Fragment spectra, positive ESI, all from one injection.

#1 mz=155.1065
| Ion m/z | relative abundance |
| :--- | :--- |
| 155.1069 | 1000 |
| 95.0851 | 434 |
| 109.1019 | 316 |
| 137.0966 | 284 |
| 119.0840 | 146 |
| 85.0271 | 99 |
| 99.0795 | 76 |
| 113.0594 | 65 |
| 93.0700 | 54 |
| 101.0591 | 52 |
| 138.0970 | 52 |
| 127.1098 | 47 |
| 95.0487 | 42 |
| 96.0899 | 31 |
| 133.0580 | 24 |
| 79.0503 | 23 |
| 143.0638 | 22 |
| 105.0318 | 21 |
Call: C9H15O2+; most likely C9H14O2 as [M+H]+. No structure assigned. A better scan would help confirm this. tR 3.4 min.
Annotated peaks: 155.1069 C9H15O2+ precursor; 137.0966 C9H13O+; 113.0594 C6H9O2+; 109.1019 C8H13+; 101.0591 C5H9O2+; 99.0795 C6H11O+; 95.0851 C7H11+; 95.0487 C6H7O+; 93.0700 C7H9+
Candidates for C9H14O2 [M+H]+, with the chance of each: Octahydrocoumarin, trans-(-)-, O=C1CCC2CCCCC2O1: 30%; 5-pent-1-enyloxolan-2-one, CCCC=CC1CCC(=O)O1: 16%; 5-(3-methylbut-1-enyl)oxolan-2-one, CC(C)C=CC1CCC(=O)O1: 4%; 5-(2,2-dimethylcyclopropyl)oxolan-2-one, CC1(C)CC1C1CCC(=O)O1: 3%; none of these: 47%

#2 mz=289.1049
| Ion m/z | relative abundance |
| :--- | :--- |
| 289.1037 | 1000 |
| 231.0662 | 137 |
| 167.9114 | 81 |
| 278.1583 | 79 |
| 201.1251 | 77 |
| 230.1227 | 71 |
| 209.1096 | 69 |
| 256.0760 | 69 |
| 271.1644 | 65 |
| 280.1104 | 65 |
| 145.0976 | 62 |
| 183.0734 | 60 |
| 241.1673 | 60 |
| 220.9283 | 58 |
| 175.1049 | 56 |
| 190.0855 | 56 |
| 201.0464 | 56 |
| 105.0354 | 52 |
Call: Best ion formula, uncertain: C14H18NaO5+. A better scan would help confirm this. tR 3.4 min.

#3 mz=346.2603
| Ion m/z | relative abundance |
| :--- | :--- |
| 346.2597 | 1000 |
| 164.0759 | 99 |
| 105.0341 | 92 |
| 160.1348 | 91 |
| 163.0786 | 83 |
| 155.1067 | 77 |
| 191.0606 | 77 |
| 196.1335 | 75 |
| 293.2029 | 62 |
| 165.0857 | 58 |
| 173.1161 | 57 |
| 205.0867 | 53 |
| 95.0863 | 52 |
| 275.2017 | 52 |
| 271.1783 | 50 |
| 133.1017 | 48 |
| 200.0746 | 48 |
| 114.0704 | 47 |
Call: Best ion formula, uncertain: C18H36NO5+. A better scan would help confirm this. tR 3.4 min.

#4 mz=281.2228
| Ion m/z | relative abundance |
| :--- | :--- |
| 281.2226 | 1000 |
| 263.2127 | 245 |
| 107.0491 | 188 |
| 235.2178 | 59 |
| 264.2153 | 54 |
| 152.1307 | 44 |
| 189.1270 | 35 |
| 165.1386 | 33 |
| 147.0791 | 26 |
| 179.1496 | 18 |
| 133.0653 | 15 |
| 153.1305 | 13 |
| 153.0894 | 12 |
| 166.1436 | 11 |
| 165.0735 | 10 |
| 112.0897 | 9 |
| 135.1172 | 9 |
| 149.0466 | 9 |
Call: Composition C16H29N2O2+; not identified further. A better scan would help confirm this. tR 3.5 min.
Annotated peaks: 281.2226 C16H29N2O2+ precursor; 263.2127 C16H27N2O+; 189.1270 C13H17O+; 165.1386 C10H17N2+; 133.0653 C9H9O+; 107.0491 C7H7O+

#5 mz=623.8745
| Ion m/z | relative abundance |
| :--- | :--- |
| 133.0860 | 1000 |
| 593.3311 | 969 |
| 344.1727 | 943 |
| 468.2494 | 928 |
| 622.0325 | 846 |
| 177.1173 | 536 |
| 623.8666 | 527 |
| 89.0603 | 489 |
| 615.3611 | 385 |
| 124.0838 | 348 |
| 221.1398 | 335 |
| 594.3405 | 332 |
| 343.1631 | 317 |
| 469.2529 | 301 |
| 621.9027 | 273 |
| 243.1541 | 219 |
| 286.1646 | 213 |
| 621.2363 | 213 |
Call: By mass alone: 133.0860 C6H13O3+, 89.0603 C4H9O2+. Often a marker: 133.0860 (polyethylene glycol unit), 89.0603 (polyethylene glycol unit); isomers are possible. No confident formula. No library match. tR 3.5 min.

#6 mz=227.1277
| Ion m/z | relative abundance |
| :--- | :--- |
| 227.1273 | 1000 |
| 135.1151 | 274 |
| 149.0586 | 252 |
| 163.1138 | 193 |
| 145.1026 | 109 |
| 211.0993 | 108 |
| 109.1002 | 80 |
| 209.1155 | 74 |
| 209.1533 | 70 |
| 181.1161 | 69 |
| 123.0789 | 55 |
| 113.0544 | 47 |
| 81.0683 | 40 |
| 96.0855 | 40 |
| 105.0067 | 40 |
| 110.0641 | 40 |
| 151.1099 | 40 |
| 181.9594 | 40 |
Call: Best ion formula, uncertain: C12H19O4+. tR 3.5 min.

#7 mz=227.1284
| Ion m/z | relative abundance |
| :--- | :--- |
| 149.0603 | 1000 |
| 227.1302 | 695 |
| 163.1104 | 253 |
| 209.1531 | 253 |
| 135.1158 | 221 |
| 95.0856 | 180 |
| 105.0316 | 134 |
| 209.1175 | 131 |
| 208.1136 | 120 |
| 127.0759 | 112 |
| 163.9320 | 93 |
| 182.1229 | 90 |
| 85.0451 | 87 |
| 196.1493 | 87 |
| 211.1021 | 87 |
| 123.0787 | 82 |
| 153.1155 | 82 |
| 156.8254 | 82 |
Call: Losses from the precursor: H2O to 209.1175, C5H8O4 to 95.0856. By mass alone: 127.0759 C7H11O2+, 95.0856 C7H11+. Tentative formulas, best first: C12H19O4+, score 0.14. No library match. tR 3.5 min.

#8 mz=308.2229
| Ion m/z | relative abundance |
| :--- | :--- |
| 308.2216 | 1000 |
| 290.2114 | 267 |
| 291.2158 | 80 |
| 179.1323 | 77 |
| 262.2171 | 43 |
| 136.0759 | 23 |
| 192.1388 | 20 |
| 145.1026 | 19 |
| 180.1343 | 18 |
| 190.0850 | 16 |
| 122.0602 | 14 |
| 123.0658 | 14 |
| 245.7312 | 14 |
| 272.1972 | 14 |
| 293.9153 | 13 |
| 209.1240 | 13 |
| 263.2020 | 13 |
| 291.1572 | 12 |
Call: C18H30NO3+; most likely C18H29NO3 as [M+H]+. No structure assigned. A better scan would help confirm this. tR 3.6 min.
Annotated peaks: 308.2216 C18H30NO3+ precursor; 290.2114 C18H28NO2+; 262.2171 C17H28NO+; 192.1388 C12H18NO+; 136.0759 C8H10NO+; 122.0602 C7H8NO+
Candidates for C18H29NO3 [M+H]+, with the chance of each: O=C(O)CC1(CN2CC3(CCCCC3)CC2=O)CCCCC1: 34%; none of these: 66%

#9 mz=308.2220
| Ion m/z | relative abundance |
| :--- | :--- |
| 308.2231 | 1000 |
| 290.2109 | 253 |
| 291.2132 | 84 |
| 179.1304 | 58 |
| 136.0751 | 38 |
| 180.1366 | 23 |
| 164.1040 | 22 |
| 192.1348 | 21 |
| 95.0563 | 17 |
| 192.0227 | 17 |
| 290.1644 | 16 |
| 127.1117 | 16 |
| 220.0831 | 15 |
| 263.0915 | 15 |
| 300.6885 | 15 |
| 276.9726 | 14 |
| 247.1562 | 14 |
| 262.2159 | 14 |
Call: C18H30NO3+; most likely C18H29NO3 as [M+H]+. No structure assigned. tR 3.6 min.
Annotated peaks: 308.2231 C18H30NO3+ precursor; 290.2109 C18H28NO2+; 262.2159 C17H28NO+; 179.1304 C11H17NO+•; 136.0751 C8H10NO+; 127.1117 C8H15O+
Candidates for C18H29NO3 [M+H]+, with the chance of each: O=C(O)CC1(CN2CC3(CCCCC3)CC2=O)CCCCC1: 21%; CC(=O)CCCCCCCCCCc1c(O)ccc(C)[n+]1[O-]: 5%; none of these: 74%

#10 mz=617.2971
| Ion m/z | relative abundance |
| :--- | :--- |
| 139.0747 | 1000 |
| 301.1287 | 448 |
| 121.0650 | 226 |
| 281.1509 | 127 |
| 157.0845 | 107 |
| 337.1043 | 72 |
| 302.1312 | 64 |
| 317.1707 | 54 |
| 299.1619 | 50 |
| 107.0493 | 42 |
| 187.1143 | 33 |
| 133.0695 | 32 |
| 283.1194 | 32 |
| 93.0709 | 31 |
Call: Best ion formula, uncertain: C33H45O11+. A better scan would help confirm this. tR 3.6 min.
Annotated peaks: 301.1287 C14H21O7+; 139.0747 C8H11O2+; 121.0650 C8H9O+; 107.0493 C7H7O+

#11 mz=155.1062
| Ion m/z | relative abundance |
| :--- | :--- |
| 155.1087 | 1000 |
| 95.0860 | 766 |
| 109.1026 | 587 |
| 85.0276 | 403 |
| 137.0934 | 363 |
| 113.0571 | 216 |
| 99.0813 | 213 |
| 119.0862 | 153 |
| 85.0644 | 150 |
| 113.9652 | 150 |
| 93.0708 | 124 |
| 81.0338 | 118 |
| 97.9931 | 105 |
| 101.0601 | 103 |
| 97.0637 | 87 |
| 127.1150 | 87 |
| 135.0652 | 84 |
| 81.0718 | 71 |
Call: Losses from the precursor: 2 H2O to 119.0862, C2H4O2 to 95.0860. By mass alone: 101.0601 C5H9O2+, 95.0860 C7H11+, 81.0338 C5H5O+. No confident formula. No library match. tR 3.6 min.

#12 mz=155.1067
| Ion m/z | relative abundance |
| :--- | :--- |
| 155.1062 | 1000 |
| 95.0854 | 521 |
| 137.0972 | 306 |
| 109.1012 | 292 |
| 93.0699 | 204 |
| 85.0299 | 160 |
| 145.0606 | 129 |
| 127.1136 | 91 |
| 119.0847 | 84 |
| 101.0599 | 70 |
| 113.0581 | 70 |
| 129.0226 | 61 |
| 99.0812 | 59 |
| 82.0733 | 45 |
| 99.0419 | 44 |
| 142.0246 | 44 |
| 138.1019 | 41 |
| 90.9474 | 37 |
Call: C9H15O2+; most likely C9H14O2 as [M+H]+. No structure assigned. Likely class: Lactones. A better scan would help confirm this. tR 3.6 min.
Annotated peaks: 155.1062 C9H15O2+ precursor; 119.0847 C9H11+; 109.1012 C8H13+; 101.0599 C5H9O2+; 99.0812 C6H11O+; 95.0854 C7H11+; 93.0699 C7H9+
Candidates for C9H14O2 [M+H]+, with the chance of each: Octahydrocoumarin, trans-(-)-, O=C1CCC2CCCCC2O1: 30%; 5-pent-1-enyloxolan-2-one, CCCC=CC1CCC(=O)O1: 16%; 5-(3-methylbut-1-enyl)oxolan-2-one, CC(C)C=CC1CCC(=O)O1: 4%; 5-(2,2-dimethylcyclopropyl)oxolan-2-one, CC1(C)CC1C1CCC(=O)O1: 3%; none of these: 47%

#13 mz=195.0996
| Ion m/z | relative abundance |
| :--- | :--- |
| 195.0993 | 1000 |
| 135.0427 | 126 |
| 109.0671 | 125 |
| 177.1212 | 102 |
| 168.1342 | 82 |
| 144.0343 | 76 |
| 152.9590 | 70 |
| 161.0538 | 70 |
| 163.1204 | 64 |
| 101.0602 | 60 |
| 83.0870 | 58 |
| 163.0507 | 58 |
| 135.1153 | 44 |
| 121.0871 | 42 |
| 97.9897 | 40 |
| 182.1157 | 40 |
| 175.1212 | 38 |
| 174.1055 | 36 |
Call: Best ion formula, uncertain: C9H16NaO3+. A better scan would help confirm this. tR 3.6 min.

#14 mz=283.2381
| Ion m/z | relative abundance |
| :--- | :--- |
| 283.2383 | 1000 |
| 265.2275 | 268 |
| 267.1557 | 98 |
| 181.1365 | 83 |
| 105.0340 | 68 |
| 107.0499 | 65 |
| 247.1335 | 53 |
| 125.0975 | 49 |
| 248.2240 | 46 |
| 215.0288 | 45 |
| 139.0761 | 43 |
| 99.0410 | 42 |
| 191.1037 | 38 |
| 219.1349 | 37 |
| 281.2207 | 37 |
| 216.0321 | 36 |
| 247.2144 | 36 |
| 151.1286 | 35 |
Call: Best ion formula, uncertain: C16H31N2O2+. A better scan would help confirm this. tR 3.6 min.

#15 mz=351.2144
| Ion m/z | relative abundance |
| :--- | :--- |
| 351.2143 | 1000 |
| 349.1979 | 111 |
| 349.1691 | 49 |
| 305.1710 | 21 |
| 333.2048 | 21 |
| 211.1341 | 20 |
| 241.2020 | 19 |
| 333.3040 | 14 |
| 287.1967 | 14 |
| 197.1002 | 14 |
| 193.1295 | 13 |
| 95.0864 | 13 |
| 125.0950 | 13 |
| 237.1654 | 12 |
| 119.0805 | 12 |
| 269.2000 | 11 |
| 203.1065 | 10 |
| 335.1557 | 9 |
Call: Best ion formula, uncertain: C18H32NaO5+. A better scan would help confirm this. tR 3.6 min.

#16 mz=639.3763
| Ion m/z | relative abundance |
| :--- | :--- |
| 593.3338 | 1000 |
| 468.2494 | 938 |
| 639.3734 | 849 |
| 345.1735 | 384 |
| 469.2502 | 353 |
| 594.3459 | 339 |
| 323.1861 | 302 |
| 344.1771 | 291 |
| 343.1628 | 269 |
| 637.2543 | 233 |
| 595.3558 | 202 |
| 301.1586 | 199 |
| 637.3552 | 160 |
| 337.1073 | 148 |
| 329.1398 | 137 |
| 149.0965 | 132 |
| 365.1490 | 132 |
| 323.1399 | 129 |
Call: C35H51N4O7+; most likely C35H50N4O7 as [M+H]+. No structure assigned. A better scan would help confirm this. tR 3.6 min.
Annotated peaks: 639.3734 C35H51N4O7+ precursor; 593.3338 C33H45N4O6+; 468.2494 C26H34N3O5+; 365.1490 C21H21N2O4+; 345.1735 C23H23NO2+•; 344.1771 C24H24O2+•; 343.1628 C16H25NO7+•; 329.1398 C20H17N4O+; 323.1399 C19H19N2O3+; 301.1586 C22H21O+; 149.0965 C10H13O+

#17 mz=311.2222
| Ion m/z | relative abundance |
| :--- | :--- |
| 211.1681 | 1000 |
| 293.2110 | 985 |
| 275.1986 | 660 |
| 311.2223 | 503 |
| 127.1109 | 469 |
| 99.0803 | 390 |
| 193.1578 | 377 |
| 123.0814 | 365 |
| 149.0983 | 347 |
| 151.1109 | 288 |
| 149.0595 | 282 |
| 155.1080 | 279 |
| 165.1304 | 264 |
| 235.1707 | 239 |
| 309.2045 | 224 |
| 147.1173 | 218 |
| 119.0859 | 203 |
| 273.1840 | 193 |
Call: Composition C18H31O4+; not identified further. tR 3.7 min.

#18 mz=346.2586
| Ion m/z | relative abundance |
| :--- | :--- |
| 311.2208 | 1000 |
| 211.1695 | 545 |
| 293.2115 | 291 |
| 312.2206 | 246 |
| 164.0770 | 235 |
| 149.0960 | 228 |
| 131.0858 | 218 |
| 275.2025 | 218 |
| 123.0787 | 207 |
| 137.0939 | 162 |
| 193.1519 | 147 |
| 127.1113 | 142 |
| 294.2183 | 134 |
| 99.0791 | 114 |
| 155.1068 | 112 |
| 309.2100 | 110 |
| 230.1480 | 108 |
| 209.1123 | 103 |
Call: Best ion formula, uncertain: C18H36NO5+. tR 3.7 min.
Annotated peaks: 311.2208 C18H31O4+; 294.2183 C18H30O3+•; 293.2115 C18H29O3+; 211.1695 C13H23O2+; 155.1068 C9H15O2+; 149.0960 C10H13O+; 131.0858 C10H11+; 127.1113 C8H15O+

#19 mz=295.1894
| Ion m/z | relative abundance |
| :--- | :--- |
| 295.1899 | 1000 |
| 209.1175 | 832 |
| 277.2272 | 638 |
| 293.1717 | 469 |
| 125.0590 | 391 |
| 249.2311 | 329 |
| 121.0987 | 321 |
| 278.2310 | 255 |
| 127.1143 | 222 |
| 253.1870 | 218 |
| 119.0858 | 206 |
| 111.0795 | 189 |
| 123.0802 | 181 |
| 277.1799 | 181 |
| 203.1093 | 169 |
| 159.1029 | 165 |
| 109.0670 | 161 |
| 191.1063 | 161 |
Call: Best ion formula, uncertain: C17H27O4+. tR 3.7 min.

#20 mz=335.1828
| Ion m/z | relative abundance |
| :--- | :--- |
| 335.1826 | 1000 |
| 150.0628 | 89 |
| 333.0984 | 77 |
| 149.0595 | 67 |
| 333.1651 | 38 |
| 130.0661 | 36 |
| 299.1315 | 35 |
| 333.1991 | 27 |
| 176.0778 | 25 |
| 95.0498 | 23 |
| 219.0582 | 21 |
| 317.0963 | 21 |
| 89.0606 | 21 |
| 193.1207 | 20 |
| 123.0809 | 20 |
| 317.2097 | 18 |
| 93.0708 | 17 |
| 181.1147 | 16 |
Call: Best ion formula, uncertain: C17H28NaO5+. This ion alone may not settle the call. tR 3.7 min.

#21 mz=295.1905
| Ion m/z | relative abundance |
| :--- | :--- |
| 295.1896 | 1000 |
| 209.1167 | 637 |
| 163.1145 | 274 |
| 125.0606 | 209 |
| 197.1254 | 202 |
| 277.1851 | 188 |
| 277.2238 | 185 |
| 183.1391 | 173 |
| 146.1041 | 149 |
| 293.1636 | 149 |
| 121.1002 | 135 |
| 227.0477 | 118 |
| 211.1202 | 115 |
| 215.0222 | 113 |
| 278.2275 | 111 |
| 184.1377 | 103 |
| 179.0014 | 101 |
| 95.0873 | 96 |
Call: Composition C17H27O4+; not identified further. tR 3.7 min.

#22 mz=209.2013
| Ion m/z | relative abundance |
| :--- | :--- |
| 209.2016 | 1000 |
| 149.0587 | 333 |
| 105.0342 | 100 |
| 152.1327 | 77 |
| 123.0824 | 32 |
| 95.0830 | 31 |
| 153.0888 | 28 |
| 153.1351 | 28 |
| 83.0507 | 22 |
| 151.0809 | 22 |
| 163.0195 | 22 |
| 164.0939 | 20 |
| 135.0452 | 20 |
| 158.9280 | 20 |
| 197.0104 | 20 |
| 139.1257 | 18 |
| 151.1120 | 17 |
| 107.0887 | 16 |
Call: Best ion formula, uncertain: C13H25N2+. A better scan would help confirm this. tR 3.7 min.

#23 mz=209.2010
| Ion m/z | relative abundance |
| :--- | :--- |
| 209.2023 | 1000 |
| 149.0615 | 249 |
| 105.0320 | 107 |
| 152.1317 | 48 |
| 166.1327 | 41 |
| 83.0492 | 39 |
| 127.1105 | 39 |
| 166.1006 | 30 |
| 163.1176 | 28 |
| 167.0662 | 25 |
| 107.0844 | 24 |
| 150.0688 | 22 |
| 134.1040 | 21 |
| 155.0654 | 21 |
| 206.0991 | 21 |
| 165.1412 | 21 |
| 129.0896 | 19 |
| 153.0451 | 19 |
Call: Best ion formula, uncertain: C13H25N2+. A better scan would help confirm this. tR 3.7 min.

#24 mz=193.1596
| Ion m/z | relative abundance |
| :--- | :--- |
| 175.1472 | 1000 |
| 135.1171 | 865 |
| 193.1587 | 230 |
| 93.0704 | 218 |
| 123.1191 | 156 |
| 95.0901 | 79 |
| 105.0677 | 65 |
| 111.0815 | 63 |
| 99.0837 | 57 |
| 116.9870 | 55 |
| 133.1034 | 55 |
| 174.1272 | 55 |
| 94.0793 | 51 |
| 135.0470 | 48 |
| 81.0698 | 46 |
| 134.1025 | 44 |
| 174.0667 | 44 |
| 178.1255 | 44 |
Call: By mass alone: 135.1171 C10H15+, 93.0704 C7H9+. No confident formula. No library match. tR 3.7 min.

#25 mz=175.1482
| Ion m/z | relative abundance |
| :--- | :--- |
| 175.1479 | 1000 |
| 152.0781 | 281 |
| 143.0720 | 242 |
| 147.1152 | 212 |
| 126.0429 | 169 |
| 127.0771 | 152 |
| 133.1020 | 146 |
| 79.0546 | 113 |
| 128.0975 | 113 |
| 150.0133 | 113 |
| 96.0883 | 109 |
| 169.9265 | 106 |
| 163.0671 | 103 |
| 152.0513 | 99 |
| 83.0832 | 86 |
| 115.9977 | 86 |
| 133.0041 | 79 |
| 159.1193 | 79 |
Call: Composition C13H19+; not identified further. This ion alone may not settle the call. Much of the strong signal is not assigned to this ion. tR 3.7 min.

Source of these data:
Species: Homo sapiens
Instrument: maXis
Material: feces
Data set: Danone fermentation study
Keywords: fecal, fermentation, fermented foods
